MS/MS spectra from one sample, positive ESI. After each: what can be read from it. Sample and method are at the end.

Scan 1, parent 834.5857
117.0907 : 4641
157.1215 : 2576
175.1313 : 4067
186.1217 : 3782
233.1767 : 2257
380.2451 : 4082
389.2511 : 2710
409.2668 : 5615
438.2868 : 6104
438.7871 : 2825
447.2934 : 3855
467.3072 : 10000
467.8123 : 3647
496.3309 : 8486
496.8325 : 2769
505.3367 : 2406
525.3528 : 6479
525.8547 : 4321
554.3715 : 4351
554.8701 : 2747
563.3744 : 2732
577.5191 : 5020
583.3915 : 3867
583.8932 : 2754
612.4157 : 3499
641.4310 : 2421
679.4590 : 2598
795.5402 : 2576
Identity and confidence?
Small ions: 117.0907 C6H13O2+. No formula scored well. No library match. tR 10.3 min.

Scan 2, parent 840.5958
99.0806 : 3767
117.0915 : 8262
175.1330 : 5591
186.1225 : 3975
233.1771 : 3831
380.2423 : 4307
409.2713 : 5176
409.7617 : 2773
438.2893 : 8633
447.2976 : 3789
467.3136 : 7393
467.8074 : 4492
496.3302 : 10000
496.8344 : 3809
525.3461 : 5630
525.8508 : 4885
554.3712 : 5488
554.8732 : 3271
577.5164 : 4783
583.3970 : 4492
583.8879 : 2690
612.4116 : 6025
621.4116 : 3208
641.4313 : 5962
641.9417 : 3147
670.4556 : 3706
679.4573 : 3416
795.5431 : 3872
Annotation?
Small ions: 117.0915 C6H13O2+, 99.0806 C6H11O+. No formula scored well. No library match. tR 10.6 min.

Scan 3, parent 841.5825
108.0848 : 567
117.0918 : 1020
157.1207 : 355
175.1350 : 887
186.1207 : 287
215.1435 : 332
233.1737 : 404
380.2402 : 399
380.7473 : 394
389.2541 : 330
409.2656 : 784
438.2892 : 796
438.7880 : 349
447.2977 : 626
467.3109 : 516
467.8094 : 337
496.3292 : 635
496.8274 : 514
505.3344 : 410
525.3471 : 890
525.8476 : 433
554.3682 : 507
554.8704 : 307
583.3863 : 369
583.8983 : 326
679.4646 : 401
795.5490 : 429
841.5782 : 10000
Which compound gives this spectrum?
No formula scored well. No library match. tR 10.8 min.

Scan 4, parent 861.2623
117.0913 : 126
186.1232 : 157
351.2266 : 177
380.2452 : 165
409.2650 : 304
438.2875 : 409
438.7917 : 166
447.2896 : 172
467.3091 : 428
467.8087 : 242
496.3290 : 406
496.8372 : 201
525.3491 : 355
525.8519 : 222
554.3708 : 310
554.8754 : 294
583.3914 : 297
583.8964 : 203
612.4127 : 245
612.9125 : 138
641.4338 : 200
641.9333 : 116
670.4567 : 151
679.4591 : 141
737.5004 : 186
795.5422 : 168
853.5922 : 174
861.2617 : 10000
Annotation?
Small ions: 117.0913 C6H13O2+. No formula scored well. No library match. tR 11.6 min.

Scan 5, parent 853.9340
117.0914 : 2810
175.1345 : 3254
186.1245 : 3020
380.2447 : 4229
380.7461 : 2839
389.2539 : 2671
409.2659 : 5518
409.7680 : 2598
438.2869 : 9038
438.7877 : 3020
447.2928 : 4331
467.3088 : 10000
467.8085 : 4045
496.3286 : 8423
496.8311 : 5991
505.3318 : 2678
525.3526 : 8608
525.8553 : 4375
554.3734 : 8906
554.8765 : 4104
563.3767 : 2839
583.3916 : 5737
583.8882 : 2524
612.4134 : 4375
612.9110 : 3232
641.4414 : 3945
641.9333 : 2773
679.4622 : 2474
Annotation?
Small ions: 117.0914 C6H13O2+. No formula scored well. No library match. tR 11.7 min.

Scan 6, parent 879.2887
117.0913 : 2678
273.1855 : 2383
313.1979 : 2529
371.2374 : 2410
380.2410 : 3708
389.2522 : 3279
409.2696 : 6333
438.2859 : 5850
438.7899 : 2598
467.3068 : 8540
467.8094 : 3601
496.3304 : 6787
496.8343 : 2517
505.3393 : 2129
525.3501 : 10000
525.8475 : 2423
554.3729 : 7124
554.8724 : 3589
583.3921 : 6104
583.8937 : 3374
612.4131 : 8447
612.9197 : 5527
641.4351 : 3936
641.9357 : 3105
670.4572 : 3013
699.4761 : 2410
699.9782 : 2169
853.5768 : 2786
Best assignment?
Small ions: 117.0913 C6H13O2+. No formula scored well. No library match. tR 12.2 min.

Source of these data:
Source given for the study: food metagenome
MS platform: maXis
Preparation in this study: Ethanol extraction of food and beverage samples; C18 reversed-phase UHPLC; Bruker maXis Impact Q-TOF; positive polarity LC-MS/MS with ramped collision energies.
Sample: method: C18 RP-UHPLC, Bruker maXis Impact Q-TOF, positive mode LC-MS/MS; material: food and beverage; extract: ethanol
Title: Global Foodomics dataset 3500
MassIVE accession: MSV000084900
